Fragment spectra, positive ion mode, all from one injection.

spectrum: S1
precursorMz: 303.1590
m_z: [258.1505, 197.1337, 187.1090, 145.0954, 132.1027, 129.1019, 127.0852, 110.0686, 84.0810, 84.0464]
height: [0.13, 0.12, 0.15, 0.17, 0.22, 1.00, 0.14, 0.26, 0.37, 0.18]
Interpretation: By mass alone: 84.0810 C5H10N+. No confident formula. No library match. tR 2.1 min.

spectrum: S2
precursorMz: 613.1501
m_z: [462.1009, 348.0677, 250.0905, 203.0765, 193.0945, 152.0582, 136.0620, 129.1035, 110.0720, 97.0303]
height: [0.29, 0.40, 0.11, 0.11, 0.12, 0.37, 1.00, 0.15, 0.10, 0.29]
ann: [null, null, null, "C6H11N4O4+", null, null, "C5H6N5+", null, null, null]
Interpretation: Ion formula probably C20H26N10O11P+. A better scan would help confirm this. tR 2.2 min.
Structure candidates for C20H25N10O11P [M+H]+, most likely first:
  Nc1nc2c(ncn2C2OC(COP(=O)(O)OC3C(CO)OC(n4cnc5c(N)ncnc54)C3O)C(O)C2O)c(=O)[nH]1: 13%
  Nc1nc2c(ncn2C2OC(CO)C(OP(=O)(O)OCC3OC(n4cnc5c(N)ncnc54)C(O)C3O)C2O)c(=O)[nH]1: 12%
  Nc1nc2c(ncn2C2OC(CO)C(O)C2OP(=O)(O)OCC2OC(n3cnc4c(N)ncnc43)C(O)C2O)c(=O)[nH]1: 8%
  other: 67%

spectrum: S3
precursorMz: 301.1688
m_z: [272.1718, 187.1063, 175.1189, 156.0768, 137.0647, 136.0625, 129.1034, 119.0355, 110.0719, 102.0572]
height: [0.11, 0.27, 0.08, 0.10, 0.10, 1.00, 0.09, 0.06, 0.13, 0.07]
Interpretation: No confident formula. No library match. tR 2.3 min.

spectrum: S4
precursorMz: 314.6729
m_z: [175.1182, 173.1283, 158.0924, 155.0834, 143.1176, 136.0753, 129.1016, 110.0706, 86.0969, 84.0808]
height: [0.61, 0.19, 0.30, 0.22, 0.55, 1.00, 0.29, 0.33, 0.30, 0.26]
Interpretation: By mass alone: 110.0706 C5H8N3+, 86.0969 C5H12N+, 84.0808 C5H10N+. No confident formula. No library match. tR 2.4 min.

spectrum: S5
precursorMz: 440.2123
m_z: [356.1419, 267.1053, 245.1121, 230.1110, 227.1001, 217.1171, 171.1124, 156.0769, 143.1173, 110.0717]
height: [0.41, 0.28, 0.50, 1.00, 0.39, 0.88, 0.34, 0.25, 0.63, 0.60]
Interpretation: No confident formula. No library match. tR 2.4 min.

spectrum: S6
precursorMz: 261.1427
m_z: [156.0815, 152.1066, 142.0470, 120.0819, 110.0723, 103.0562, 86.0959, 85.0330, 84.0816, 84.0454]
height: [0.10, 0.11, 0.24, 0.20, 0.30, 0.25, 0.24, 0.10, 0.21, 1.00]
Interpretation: Ion C11H21N2O5+, likely [M+H]+ of C11H20N2O5; structure open. tR 2.4 min.

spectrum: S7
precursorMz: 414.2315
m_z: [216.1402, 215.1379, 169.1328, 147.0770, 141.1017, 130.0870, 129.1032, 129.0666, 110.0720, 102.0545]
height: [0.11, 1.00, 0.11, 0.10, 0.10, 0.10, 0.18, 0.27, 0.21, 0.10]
ann: [null, "C10H19N2O3+", "C9H17N2O+", "C5H11N2O3+", "C7H13N2O+", null, null, null, null, "C4H8NO2+"]
Interpretation: Ion C18H32N5O6+, likely [M+H]+ of C18H31N5O6; structure open. tR 2.5 min.
Structure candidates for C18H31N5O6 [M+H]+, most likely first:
  CC(NC(=O)C(N)CCC(N)=O)C(=O)N1CCCC1C(=O)NC(C(=O)O)C(C)C (in silico): 8%
  CC(N)C(=O)NC(CCC(N)=O)C(=O)N1CCCC1C(=O)NC(C(=O)O)C(C)C (in silico): 6%
  other: 86%

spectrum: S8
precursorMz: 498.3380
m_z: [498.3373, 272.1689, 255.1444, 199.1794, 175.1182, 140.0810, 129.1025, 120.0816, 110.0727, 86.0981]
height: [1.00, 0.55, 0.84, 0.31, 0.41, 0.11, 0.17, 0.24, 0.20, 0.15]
ann: ["C23H44N7O5+ (precursor)", null, "C11H19N4O3+", "C11H23N2O+", "C6H15N4O2+", "C6H10N3O+", "C6H13N2O+", null, null, null]
Interpretation: Ion C23H44N7O5+, likely [M+H]+ of C23H43N7O5; structure open. Class: Polypeptides. tR 2.5 min.
Structure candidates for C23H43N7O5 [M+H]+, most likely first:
  CCC(C)C(N)C(=O)NC(C(=O)N1CCCC1C(=O)NC(CCCNC(=N)N)C(=O)O)C(C)CC (in silico): 5%
  CCC(C)C(NC(=O)C(N)CC(C)C)C(=O)N1CCCC1C(=O)NC(CCCNC(=N)N)C(=O)O (in silico): 3%
  CCC(C)C(N)C(=O)NC(CC(C)C)C(=O)N1CCCC1C(=O)NC(CCCNC(=N)N)C(=O)O (in silico): 3%
  other: 89%

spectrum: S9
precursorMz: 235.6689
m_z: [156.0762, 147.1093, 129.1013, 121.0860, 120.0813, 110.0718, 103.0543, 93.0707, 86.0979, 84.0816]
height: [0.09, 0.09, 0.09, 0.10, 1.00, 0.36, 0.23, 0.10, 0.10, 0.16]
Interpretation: No confident formula. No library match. tR 2.6 min.

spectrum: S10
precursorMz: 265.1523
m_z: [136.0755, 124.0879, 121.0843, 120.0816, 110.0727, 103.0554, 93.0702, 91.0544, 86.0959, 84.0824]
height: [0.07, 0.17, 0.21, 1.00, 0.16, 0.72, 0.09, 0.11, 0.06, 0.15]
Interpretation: Tentatively Phenylalanylvaline, CC(C)C(NC(=O)C(N)Cc1ccccc1)C(=O)O or a related isomer (C14H20N2O3, [M+H]+). tR 2.7 min.

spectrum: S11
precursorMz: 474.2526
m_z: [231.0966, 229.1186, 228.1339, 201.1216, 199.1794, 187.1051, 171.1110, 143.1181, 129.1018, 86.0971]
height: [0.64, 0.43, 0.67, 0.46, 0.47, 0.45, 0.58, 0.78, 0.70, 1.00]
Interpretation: By mass alone: 143.1181 C7H15N2O+, 86.0971 C5H12N+. No confident formula. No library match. tR 2.7 min.

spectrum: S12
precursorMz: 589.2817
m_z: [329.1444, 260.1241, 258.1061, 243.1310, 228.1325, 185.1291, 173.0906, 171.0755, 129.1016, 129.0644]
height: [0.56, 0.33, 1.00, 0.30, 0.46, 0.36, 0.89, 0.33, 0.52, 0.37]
ann: [null, "C10H18N3O5+", null, "C9H17N5O3+•", null, "C9H17N2O2+", null, "C7H11N2O3+", "C6H13N2O+", null]
Interpretation: Ion C24H41N6O11+, likely [M+H]+ of C24H40N6O11; structure open. A better scan would help confirm this. tR 2.7 min.

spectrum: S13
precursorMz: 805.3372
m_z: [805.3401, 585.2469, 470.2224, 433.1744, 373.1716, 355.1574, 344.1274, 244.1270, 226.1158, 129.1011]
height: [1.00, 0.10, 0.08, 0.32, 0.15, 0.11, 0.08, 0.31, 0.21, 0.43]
ann: ["C32H53N8O14S+ (precursor)", null, null, null, null, null, null, null, null, "C6H13N2O+"]
Interpretation: Ion formula probably C32H53N8O14S+. tR 2.7 min.

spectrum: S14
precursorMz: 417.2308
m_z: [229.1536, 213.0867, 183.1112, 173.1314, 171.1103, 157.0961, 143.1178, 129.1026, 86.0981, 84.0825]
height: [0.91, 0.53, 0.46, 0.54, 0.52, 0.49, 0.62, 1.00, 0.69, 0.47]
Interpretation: By mass alone: 173.1314 C13H17+, 143.1178 C7H15N2O+, 129.1026 C6H13N2O+. No confident formula. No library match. tR 2.7 min.

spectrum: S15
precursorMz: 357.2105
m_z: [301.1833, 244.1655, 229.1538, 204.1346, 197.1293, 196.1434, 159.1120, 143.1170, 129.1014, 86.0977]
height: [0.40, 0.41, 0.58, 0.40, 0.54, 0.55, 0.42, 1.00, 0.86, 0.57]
ann: [null, "C11H22N3O3+", "C11H21N2O3+", "C8H18N3O3+", null, "C10H18N3O+", "C7H15N2O2+", "C7H15N2O+", "C6H13N2O+", null]
Interpretation: Ion formula probably C16H29N4O5+. tR 2.7 min.

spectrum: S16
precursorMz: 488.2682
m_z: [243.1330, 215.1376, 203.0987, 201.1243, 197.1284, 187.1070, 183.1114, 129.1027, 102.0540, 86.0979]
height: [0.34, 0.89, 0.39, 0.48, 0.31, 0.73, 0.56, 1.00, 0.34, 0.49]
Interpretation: By mass alone: 129.1027 C6H13N2O+, 102.0540 C4H8NO2+. No confident formula. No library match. tR 2.8 min.

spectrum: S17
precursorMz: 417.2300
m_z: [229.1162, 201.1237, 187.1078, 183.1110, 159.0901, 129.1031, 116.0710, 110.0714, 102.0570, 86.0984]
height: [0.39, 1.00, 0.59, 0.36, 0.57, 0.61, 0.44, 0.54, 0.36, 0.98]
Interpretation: By mass alone: 116.0710 C5H10NO2+. No confident formula. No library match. tR 2.8 min.

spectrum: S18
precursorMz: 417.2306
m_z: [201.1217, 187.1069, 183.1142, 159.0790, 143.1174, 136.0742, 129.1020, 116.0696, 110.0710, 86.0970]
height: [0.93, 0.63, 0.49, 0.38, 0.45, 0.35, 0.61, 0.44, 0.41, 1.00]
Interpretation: By mass alone: 116.0696 C5H10NO2+, 86.0970 C5H12N+. No confident formula. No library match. tR 2.8 min.

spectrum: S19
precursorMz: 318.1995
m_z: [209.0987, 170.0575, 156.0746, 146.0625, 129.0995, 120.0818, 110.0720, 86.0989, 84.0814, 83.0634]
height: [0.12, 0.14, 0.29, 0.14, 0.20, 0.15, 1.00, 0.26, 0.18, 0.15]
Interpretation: Ion formula C14H28N3O5+; adduct and structure open. A better scan would help confirm this. tR 2.9 min.

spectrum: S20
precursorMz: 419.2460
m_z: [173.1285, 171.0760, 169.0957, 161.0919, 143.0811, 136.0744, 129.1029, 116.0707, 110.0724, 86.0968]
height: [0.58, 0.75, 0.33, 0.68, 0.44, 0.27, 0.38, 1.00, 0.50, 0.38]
ann: ["C8H17N2O2+", "C7H11N2O3+", "C8H13N2O2+", "C6H13N2O3+", "C6H11N2O2+", null, "C6H13N2O+", "C5H10NO2+", null, "C5H12N+"]
Interpretation: Ion formula probably C18H35N4O7+. A better scan would help confirm this. tR 2.9 min.
Structure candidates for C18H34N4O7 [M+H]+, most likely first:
  CC(C)CC(NC(=O)C(NC(=O)C(NC(=O)C(N)CO)C(C)O)C(C)C)C(=O)O: 14%
  CCC(C)C(NC(=O)C(NC(=O)C(NC(=O)C(N)CO)C(C)O)C(C)C)C(=O)O (in silico): 3%
  other: 83%

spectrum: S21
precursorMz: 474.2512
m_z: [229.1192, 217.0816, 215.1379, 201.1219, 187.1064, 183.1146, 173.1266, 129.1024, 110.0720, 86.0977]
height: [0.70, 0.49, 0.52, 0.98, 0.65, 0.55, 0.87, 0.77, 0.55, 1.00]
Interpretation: By mass alone: 129.1024 C6H13N2O+. No confident formula. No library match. tR 2.9 min.

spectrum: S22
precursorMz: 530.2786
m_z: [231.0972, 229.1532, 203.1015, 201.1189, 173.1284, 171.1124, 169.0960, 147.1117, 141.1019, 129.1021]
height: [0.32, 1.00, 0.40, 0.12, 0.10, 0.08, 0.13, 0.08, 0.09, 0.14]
ann: ["C9H15N2O5+", "C11H21N2O3+", "C8H15N2O4+", null, "C8H17N2O2+", "C8H15N2O2+", "C8H13N2O2+", "C6H15N2O2+", "C7H13N2O+", "C6H13N2O+"]
Interpretation: Ion C23H40N5O9+, likely [M+H]+ of C23H39N5O9; structure open. Class: Polypeptides. A better scan would help confirm this. tR 3.0 min.

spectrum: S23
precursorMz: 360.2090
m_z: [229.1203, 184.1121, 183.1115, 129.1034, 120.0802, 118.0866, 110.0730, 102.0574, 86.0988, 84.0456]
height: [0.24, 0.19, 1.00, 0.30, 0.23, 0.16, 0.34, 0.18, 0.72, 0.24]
ann: [null, null, "C9H15N2O2+", null, "C8H10N+", "C5H12NO2+", null, null, null, null]
Interpretation: Ion C16H30N3O6+, likely [M+H]+ of C16H29N3O6; structure open. A better scan would help confirm this. tR 3.0 min.
Structure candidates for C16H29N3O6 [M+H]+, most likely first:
  Glu-Val-Leu, CC(C)CC(NC(=O)C(NC(=O)C(N)CCC(=O)O)C(C)C)C(=O)O: 10%
  Glu-Leu-Val, CC(C)CC(NC(=O)C(N)CCC(=O)O)C(=O)NC(C(=O)O)C(C)C: 8%
  Glu-Val-Ile, CCC(C)C(NC(=O)C(NC(=O)C(N)CCC(=O)O)C(C)C)C(=O)O: 4%
  Glu-Ile-Val, CCC(C)C(NC(=O)C(N)CCC(=O)O)C(=O)NC(C(=O)O)C(C)C: 3%
  other: 75%

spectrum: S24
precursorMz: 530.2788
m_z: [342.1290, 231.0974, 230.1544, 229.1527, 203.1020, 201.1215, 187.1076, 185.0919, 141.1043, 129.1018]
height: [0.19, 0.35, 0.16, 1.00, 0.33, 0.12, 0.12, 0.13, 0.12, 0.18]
ann: ["C14H20N3O7+", "C9H15N2O5+", null, null, "C8H15N2O4+", null, "C8H15N2O3+", "C8H13N2O3+", null, "C6H13N2O+"]
Interpretation: Ion C23H40N5O9+, likely [M+H]+ of C23H39N5O9; structure open. A better scan would help confirm this. tR 3.0 min.

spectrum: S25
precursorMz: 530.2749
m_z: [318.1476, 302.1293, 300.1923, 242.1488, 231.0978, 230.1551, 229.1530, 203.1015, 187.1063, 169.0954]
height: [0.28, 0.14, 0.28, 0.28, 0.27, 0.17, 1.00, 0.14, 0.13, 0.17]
ann: [null, "C7H20N5O8+", null, "C11H20N3O3+", "C9H15N2O5+", null, null, "C8H15N2O4+", "C8H15N2O3+", "C6H11N5O+•"]
Interpretation: Ion formula probably C23H40N5O9+. A better scan would help confirm this. tR 3.0 min.

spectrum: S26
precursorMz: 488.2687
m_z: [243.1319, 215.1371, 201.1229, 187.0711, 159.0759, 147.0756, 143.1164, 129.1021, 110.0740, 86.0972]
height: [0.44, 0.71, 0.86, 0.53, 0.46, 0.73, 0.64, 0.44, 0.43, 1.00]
ann: [null, null, "C9H17N2O3+", "C7H11N2O4+", "C6H11N2O3+", "C5H11N2O3+", null, "C6H13N2O+", null, "C5H12N+"]
Interpretation: Ion C21H38N5O8+, likely [M+H]+ of C21H37N5O8; structure open. A better scan would help confirm this. tR 3.0 min.

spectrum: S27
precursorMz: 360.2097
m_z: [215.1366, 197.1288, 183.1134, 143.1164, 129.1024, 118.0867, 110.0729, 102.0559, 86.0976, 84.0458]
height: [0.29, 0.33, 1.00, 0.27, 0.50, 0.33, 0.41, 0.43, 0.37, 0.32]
ann: [null, "C10H17N2O2+", "C9H15N2O2+", null, "C6H13N2O+", "C5H12NO2+", null, null, null, null]
Interpretation: Ion formula probably C16H30N3O6+. tR 3.0 min.
Structure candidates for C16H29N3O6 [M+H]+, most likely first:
  Ile-Glu-Val, CCC(C)C(N)C(=O)NC(CCC(=O)O)C(=O)NC(C(=O)O)C(C)C: 15%
  Leu-Glu-Val, CC(C)CC(N)C(=O)NC(CCC(=O)O)C(=O)NC(C(=O)O)C(C)C: 10%
  Glu-Ile-Val, CCC(C)C(NC(=O)C(N)CCC(=O)O)C(=O)NC(C(=O)O)C(C)C: 5%
  Glu-Val-Leu, CC(C)CC(NC(=O)C(NC(=O)C(N)CCC(=O)O)C(C)C)C(=O)O: 4%
  other: 66%

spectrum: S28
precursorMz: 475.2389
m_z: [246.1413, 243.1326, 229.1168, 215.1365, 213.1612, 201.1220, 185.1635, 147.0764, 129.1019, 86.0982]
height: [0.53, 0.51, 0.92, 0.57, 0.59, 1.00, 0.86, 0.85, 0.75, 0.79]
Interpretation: No confident formula. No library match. tR 3.1 min.

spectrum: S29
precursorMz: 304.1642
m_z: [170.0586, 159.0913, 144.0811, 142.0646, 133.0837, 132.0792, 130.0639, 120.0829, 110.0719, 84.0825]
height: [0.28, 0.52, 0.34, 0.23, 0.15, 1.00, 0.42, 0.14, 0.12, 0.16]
ann: ["C11H8NO+", "C10H11N2+", "C10H10N+", "C10H8N+", null, null, "C9H8N+", null, "C5H8N3+", null]
Interpretation: Ion formula C16H22N3O3+; adduct and structure open. Class: Carboxylic acids and derivatives. tR 3.1 min.

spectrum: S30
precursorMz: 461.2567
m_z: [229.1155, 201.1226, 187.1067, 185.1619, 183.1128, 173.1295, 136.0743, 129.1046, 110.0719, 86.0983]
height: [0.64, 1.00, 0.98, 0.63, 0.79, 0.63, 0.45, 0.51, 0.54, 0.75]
ann: [null, "C9H17N2O3+", "C8H15N2O3+", null, "C9H15N2O2+", null, "C6H8N4+•", null, "C5H8N3+", null]
Interpretation: Ion formula probably C20H37N4O8+. A better scan would help confirm this. tR 3.1 min.

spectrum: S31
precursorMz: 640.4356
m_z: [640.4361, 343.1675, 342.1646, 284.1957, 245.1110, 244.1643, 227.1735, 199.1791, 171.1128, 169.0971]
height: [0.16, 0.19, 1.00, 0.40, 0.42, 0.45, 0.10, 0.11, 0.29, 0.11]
ann: ["C31H58N7O7+ (precursor)", null, null, "C14H26N3O3+", "C8H15N5O4+•", "C11H22N3O3+", null, "C11H23N2O+", "C8H15N2O2+", "C8H13N2O2+"]
Interpretation: Ion formula probably C31H58N7O7+. tR 3.1 min.

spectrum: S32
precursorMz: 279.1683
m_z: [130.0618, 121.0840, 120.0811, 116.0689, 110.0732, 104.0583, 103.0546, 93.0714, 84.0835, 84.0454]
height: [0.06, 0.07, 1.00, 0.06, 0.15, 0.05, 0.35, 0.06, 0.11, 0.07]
ann: [null, null, "C8H10N+", null, null, null, "C8H7+", null, null, null]
Interpretation: Tentatively 2-[[(2S)-2-amino-3-phenylpropanoyl]amino]hexanoic acid, CCCCC(NC(=O)C(N)Cc1ccccc1)C(=O)O or a related isomer (C15H22N2O3, [M+H]+). Class: Carboxylic acids and derivatives. tR 3.1 min.

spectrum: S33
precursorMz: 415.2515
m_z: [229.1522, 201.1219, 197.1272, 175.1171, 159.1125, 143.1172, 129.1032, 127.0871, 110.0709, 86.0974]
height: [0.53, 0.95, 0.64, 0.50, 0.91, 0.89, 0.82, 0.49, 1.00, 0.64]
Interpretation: By mass alone: 127.0871 C6H11N2O+. No confident formula. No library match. tR 3.1 min.

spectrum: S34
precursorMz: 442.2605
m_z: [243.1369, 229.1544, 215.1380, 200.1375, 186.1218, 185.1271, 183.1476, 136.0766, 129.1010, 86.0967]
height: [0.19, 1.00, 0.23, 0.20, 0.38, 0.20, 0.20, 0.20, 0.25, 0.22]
ann: ["C16H19O2+", "C11H21N2O3+", "C10H19N2O3+", null, null, "C9H17N2O2+", null, null, "C6H13N2O+", "C5H12N+"]
Interpretation: Ion C20H36N5O6+, likely [M+H]+ of C20H35N5O6; structure open. A better scan would help confirm this. tR 3.2 min.
Structure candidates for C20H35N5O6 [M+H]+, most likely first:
  CCC(C)C(NC(=O)C1CCCN1C(=O)C(NC(=O)C(N)CC(N)=O)C(C)C)C(=O)O (in silico): 9%
  CC(C)CC(NC(=O)C1CCCN1C(=O)C(NC(=O)C(N)CC(N)=O)C(C)C)C(=O)O (in silico): 6%
  other: 85%

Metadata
Organism or sample type: Mus musculus
Instrument: maXis 4G
Study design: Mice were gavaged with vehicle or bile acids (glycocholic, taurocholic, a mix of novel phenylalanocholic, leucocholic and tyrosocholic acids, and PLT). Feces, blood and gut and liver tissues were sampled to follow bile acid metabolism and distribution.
Sample metadata: treatment: vehicle; material: duodenum; extract: methanol-water (7:3)
Data set: Bile acids gavage experiment
Tags: bile acids, mice
